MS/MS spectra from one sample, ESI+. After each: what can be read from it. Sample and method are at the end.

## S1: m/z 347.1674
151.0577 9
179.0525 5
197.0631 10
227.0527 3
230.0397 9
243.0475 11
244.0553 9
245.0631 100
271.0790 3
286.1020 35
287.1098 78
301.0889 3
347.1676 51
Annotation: Formula candidates: C20H27O3S+ (83% of fragment height). Eluted at 332 s.

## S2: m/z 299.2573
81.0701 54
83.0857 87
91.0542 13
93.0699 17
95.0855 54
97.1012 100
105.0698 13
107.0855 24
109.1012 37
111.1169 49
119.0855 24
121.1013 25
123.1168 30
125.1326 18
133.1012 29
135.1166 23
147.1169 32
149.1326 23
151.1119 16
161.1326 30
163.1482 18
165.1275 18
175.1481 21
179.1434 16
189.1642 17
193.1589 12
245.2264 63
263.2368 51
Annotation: Ion C18H35O3+, likely [M+H]+ of C18H34O3; structure open. Estimated probability 0.80. Eluted at 318 s.
Structure candidates for C18H34O3 [M+H]+, most likely first: FA 18:1+1O, CCCCCCCCC1OC1CCCCCCCC(=O)O, p=31%; 10-Oxooctadecanoic acid, CCCCCCCCC(=O)CCCCCCCCC(=O)O, p=5%; 12-Oxooctadecanoic acid, CCCCCCC(=O)CCCCCCCCCCC(=O)O, p=4%; other, p=60%
Peak formulas, by exact mass: 263.2368 = C18H31O+ (2 H2O lost); 245.2264 = C18H29+ (3 H2O lost); 163.1482 = C12H19+; 161.1326 = C12H17+; 151.1119 = C10H15O+; 149.1326 = C11H17+; 147.1169 = C11H15+; 135.1166 = C10H15+; 133.1012 = C10H13+; 125.1326 = C9H17+; 123.1168 = C9H15+; 121.1013 = C9H13+; 119.0855 = C9H11+; 111.1169 = C8H15+; 109.1012 = C8H13+; 107.0855 = C8H11+; 105.0698 = C8H9+; 97.1012 = C7H13+; 95.0855 = C7H11+; 93.0699 = C7H9+; 91.0542 = C7H7+; 83.0857 = C6H11+; 81.0701 = C6H9+

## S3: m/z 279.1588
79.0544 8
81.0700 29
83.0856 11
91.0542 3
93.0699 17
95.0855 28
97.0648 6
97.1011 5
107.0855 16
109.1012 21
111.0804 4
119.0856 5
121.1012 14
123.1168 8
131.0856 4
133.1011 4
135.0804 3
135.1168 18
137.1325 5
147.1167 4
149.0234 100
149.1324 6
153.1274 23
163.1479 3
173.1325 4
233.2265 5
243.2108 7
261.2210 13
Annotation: [M+H]+ of C16H22O4; a weak lead is Dibutyl phthalate, CCCCOC(=O)c1ccccc1C(=O)OCCCC or something close to it. Likely class: Benzene and substituted derivatives. Estimated probability 0.62. Eluted at 334 s.
Structure candidates for C16H22O4 [M+H]+, most likely first: Dibutyl phthalate, CCCCOC(=O)c1ccccc1C(=O)OCCCC, p=62%; Diisobutyl phthalate, CC(C)COC(=O)c1ccccc1C(=O)OCC(C)C, p=6%; other, p=32%
Peak formulas, by exact mass: 153.1274 = C10H17O+; 149.1324 = C11H17+; 149.0234 = C8H5O3+; 137.1325 = C10H17+; 135.1168 = C10H15+; 131.0856 = C10H11+; 123.1168 = C9H15+; 121.1012 = C9H13+; 119.0856 = C9H11+; 109.1012 = C8H13+; 107.0855 = C8H11+; 97.1011 = C7H13+; 97.0648 = C6H9O+; 95.0855 = C7H11+; 93.0699 = C7H9+; 83.0856 = C6H11+; 81.0700 = C6H9+; 79.0544 = C6H7+

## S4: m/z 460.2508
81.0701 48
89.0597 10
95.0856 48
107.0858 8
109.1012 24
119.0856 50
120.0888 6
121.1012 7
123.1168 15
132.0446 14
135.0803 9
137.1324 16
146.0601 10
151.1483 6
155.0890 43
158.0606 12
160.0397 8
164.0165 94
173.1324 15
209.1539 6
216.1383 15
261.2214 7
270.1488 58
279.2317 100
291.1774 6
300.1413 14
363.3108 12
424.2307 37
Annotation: Losses from the precursor: 2 H2O to 424.2307. Formula candidates: C26H38NO4S+ (97% of fragment height). The first would be C26H37NO4S as [M+H]+. If C26H38NO4S+: fragments: 424.2307 C26H34NO2S+, 300.1413 C18H22NOS+, 291.1774 C18H27OS+, 279.2317 C18H31O2+, 270.1488 C17H20NO2+, 261.2214 C18H29O+, 216.1383 C14H18NO+, 209.1539 C13H21O2+, 173.1324 C13H17+, 164.0165 C8H6NOS+, 160.0397 C9H6NO2+, 158.0606 C10H8NO+, 155.0890 C9H15S+, 151.1483 C11H19+, 146.0601 C9H8NO+, 137.1324 C10H17+, 135.0803 C9H11O+, 132.0446 C8H6NO+, 123.1168 C9H15+, 121.1012 C9H13+, 119.0856 C9H11+, 109.1012 C8H13+, 107.0858 C8H11+, 95.0856 C7H11+, 81.0701 C6H9+. Eluted at 316 s.

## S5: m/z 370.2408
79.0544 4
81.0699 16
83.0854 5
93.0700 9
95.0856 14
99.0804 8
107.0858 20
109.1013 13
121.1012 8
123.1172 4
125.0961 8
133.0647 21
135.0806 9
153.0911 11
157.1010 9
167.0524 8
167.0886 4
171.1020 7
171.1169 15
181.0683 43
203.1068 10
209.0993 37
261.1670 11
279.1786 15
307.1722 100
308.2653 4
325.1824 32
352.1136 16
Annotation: Ion formula probably C20H36NO3S+. Estimated probability 0.79. Eluted at 324 s.
Peak formulas, by exact mass: 325.1824 = C18H29O3S+ (C2H7N lost); 307.1722 = C18H27O2S+ (C2H9NO lost); 279.1786 = C17H27OS+ (C3H9NO2 lost); 261.1670 = C17H25S+; 209.0993 = C12H17OS+; 203.1068 = C13H15O2+; 181.0683 = C10H13OS+; 171.1169 = C13H15+; 171.1020 = C9H15O3+; 167.0886 = C10H15S+; 167.0524 = C9H11OS+; 157.1010 = C12H13+; 153.0911 = C9H13O2+; 135.0806 = C9H11O+; 133.0647 = C9H9O+; 125.0961 = C8H13O+; 123.1172 = C9H15+; 121.1012 = C9H13+; 109.1013 = C8H13+; 107.0858 = C8H11+; 99.0804 = C6H11O+; 95.0856 = C7H11+; 93.0700 = C7H9+; 83.0854 = C6H11+; 81.0699 = C6H9+; 79.0544 = C6H7+

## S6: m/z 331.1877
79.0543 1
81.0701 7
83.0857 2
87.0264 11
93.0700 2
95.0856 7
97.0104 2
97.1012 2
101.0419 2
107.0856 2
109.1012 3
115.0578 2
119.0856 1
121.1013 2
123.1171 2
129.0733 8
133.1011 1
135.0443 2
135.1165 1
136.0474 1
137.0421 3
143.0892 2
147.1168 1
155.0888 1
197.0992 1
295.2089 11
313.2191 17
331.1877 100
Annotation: Ion formula probably C18H28NaO4+. Eluted at 301 s.

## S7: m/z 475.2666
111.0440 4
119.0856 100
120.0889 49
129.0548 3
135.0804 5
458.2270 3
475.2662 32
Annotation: Ion C25H40NaO7+, likely [M+Na]+ of C25H40O7; structure open. Another ion of the same compound would help confirm this. Estimated probability 0.78. Eluted at 299 s.
Peak formulas, by exact mass: 475.2662 = C25H40NaO7+ (precursor); 135.0804 = C9H11O+; 119.0856 = C9H11+

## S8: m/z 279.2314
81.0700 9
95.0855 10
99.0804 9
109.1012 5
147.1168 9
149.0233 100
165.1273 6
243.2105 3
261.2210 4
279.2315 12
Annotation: Composition C18H31O2+; not identified further. This scan alone may not settle the call. Much of the strong signal is not assigned to this ion. Eluted at 328 s.

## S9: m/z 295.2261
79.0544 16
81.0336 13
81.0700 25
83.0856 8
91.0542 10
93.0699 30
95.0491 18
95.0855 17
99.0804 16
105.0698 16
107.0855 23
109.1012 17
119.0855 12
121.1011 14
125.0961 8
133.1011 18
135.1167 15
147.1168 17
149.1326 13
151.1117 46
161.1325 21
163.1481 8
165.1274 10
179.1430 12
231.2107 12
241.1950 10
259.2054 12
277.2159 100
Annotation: Tentatively the lipid FA 18:3;O (C18H30O3, [M+H]+). Estimated probability 0.55. Eluted at 319 s.
Peak formulas, by exact mass: 277.2159 = C18H29O2+ (H2O lost); 259.2054 = C18H27O+ (2 H2O lost); 241.1950 = C18H25+ (3 H2O lost); 231.2107 = C17H27+ (CH2O2 + H2O lost); 179.1430 = C12H19O+; 165.1274 = C11H17O+; 163.1481 = C12H19+; 161.1325 = C12H17+; 151.1117 = C10H15O+; 149.1326 = C11H17+; 147.1168 = C11H15+; 135.1167 = C10H15+; 133.1011 = C10H13+; 125.0961 = C8H13O+; 121.1011 = C9H13+; 119.0855 = C9H11+; 109.1012 = C8H13+; 107.0855 = C8H11+; 105.0698 = C8H9+; 99.0804 = C6H11O+; 95.0855 = C7H11+; 95.0491 = C6H7O+; 93.0699 = C7H9+; 91.0542 = C7H7+; 83.0856 = C6H11+; 81.0700 = C6H9+; 81.0336 = C5H5O+; 79.0544 = C6H7+

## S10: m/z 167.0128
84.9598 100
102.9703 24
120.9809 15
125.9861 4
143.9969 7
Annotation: Likely inorganic or metal-containing ion. Estimated probability 0.80. Eluted at 326 s.

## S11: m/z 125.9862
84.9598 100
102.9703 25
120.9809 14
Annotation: Likely calcium adduct ion: CaC3H4NO2+. Estimated probability 0.65. Eluted at 313 s.

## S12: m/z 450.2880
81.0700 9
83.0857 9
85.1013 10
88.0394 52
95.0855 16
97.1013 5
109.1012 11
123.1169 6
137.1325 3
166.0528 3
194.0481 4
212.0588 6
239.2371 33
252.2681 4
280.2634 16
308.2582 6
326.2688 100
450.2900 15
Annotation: Ion C22H44NO6S+, likely [M+H]+ of C22H43NO6S; structure open. Estimated probability 0.71. Eluted at 302 s.
Peak formulas, by exact mass: 450.2900 = C22H44NO6S+ (precursor); 326.2688 = C19H36NO3+; 308.2582 = C19H34NO2+; 280.2634 = C18H34NO+; 252.2681 = C17H34N+; 239.2371 = C16H31O+; 212.0588 = C6H14NO5S+; 194.0481 = C6H12NO4S+; 123.1169 = C9H15+; 109.1012 = C8H13+; 97.1013 = C7H13+; 95.0855 = C7H11+; 88.0394 = C3H6NO2+; 85.1013 = C6H13+; 83.0857 = C6H11+; 81.0700 = C6H9+

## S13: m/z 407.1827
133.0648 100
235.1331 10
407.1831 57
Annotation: Ion formula probably C23H28NaO5+. Estimated probability 0.76. Eluted at 314 s.
Peak formulas, by exact mass: 407.1831 = C23H28NaO5+ (precursor); 235.1331 = C14H19O3+; 133.0648 = C9H9O+

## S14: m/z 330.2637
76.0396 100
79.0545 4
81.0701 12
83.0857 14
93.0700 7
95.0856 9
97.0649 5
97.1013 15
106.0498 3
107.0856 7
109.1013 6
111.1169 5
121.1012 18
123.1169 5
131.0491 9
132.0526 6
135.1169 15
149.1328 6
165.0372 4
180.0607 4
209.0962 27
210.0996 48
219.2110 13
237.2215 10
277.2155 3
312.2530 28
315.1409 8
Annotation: [M+H]+ of C18H35NO4; a weak lead is 3-hydroxyhexadecanoyl glycine, CCCCCCCCCCCCCC(O)CC(=O)NCC(=O)O or something close to it. Likely class: Carboxylic acids and derivatives. Estimated probability 0.59. Eluted at 315 s.
Structure candidates for C18H35NO4 [M+H]+, most likely first: 3-hydroxyhexadecanoyl glycine, CCCCCCCCCCCCCC(O)CC(=O)NCC(=O)O, p=59%; CCCCCCCCCC(O)CCCCCC(=O)NCC(=O)O (in silico), p=3%; other, p=38%
Peak formulas, by exact mass: 312.2530 = C18H34NO3+ (H2O lost); 237.2215 = C16H29O+ (C2H7NO3 lost); 219.2110 = C16H27+; 149.1328 = C11H17+; 135.1169 = C10H15+; 131.0491 = C9H7O+; 123.1169 = C9H15+; 121.1012 = C9H13+; 111.1169 = C8H15+; 109.1013 = C8H13+; 107.0856 = C8H11+; 97.1013 = C7H13+; 97.0649 = C6H9O+; 95.0856 = C7H11+; 93.0700 = C7H9+; 83.0857 = C6H11+; 81.0701 = C6H9+; 76.0396 = C2H6NO2+

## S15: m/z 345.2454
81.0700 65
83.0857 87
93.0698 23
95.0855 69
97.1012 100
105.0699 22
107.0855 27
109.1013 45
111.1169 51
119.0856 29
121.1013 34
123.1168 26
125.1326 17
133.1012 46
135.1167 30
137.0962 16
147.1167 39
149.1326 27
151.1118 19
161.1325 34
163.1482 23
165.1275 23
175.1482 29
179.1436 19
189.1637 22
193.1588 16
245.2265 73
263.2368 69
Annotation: Formula candidates: C19H37O3S+ (100% of fragment height). If C19H37O3S+: fragments: 263.2368 C18H31O+, 245.2265 C18H29+, 193.1588 C13H21O+, 189.1637 C14H21+, 179.1436 C12H19O+, 175.1482 C13H19+, 165.1275 C11H17O+, 163.1482 C12H19+, 161.1325 C12H17+, 151.1118 C10H15O+, 149.1326 C11H17+, 147.1167 C11H15+, 137.0962 C9H13O+, 135.1167 C10H15+, 133.1012 C10H13+, 125.1326 C9H17+, 123.1168 C9H15+, 121.1013 C9H13+, 119.0856 C9H11+, 111.1169 C8H15+, 109.1013 C8H13+, 107.0855 C8H11+, 105.0699 C8H9+, 97.1012 C7H13+, 95.0855 C7H11+, 93.0698 C7H9+, 83.0857 C6H11+, 81.0700 C6H9+. Eluted at 299 s.

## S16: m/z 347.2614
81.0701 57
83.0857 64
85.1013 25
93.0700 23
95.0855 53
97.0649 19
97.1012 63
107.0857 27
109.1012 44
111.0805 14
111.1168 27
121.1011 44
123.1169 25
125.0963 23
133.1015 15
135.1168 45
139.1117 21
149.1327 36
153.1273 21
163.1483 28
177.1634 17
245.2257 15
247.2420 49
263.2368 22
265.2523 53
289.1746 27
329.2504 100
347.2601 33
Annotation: Losses from the precursor: H2O to 329.2504. Formula candidates: C19H39O3S+ (96% of fragment height). The first would be C19H38O3S as [M+H]+. If C19H39O3S+: fragments: 329.2504 C19H37O2S+, 265.2523 C18H33O+, 263.2368 C18H31O+, 247.2420 C18H31+, 245.2257 C18H29+, 177.1634 C13H21+, 163.1483 C12H19+, 153.1273 C10H17O+, 149.1327 C11H17+, 139.1117 C9H15O+, 135.1168 C10H15+, 133.1015 C10H13+, 125.0963 C8H13O+, 123.1169 C9H15+, 121.1011 C9H13+, 111.1168 C8H15+, 111.0805 C7H11O+, 109.1012 C8H13+, 107.0857 C8H11+, 97.1012 C7H13+, 97.0649 C6H9O+, 95.0855 C7H11+, 93.0700 C7H9+, 85.1013 C6H13+, 83.0857 C6H11+, 81.0701 C6H9+. Eluted at 310 s.

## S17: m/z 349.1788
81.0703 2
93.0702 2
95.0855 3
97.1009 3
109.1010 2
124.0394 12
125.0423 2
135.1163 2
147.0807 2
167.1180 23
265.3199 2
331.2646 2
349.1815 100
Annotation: Formula candidates: C15H29N2O5S+ (87% of fragment height). The first would be C15H28N2O5S as [M+H]+. If C15H29N2O5S+: assigned ions: 167.1180 C9H15N2O+, 147.0807 C10H11O+, 135.1163 C10H15+, 124.0394 C6H6NO2+, 109.1010 C8H13+, 97.1009 C7H13+, 95.0855 C7H11+, 93.0702 C7H9+, 81.0703 C6H9+. Eluted at 319 s.

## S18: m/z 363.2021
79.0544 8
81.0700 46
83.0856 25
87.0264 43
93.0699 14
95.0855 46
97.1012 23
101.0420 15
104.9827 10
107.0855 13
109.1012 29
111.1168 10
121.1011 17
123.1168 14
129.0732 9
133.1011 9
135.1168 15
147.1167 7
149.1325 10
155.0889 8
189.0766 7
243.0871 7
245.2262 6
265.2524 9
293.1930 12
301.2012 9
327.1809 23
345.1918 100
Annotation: Losses from the precursor: H2O to 345.1918, 2 H2O to 327.1809. By mass alone: 149.1325 C11H17+, 147.1167 C11H15+, 135.1168 C10H15+, 133.1011 C10H13+, 123.1168 C9H15+, 121.1011 C9H13+, 111.1168 C8H15+, 109.1012 C8H13+, 107.0855 C8H11+, 97.1012 C7H13+, 95.0855 C7H11+, 93.0699 C7H9+, 83.0856 C6H11+, 81.0700 C6H9+, 79.0544 C6H7+. Formula candidates: C18H27N4O4+ (78% of fragment height); C17H31O8+ (78% of fragment height); C18H35O3S2+ (100% of fragment height). Eluted at 323 s.

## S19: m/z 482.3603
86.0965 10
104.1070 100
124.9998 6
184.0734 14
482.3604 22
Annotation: Probably LPC O-16:0, C24H52NO6P, as [M+H]+. Estimated probability 0.84. Eluted at 309 s.
Peak formulas, by exact mass: 482.3604 = C24H53NO6P+ (precursor); 184.0734 = C5H15NO4P+; 124.9998 = C2H6O4P+; 104.1070 = C5H14NO+; 86.0965 = C5H12N+

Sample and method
Sample origin: Homo sapiens
Mass spectrometer: Q Exactive
Study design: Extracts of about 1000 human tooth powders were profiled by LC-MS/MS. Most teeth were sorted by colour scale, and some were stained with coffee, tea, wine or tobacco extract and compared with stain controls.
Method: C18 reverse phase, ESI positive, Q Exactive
Extract: methanol-water (1:1)
Material: tooth powder
Clinical group: no disease reported
Dataset: phase2 1000 teeth
Repository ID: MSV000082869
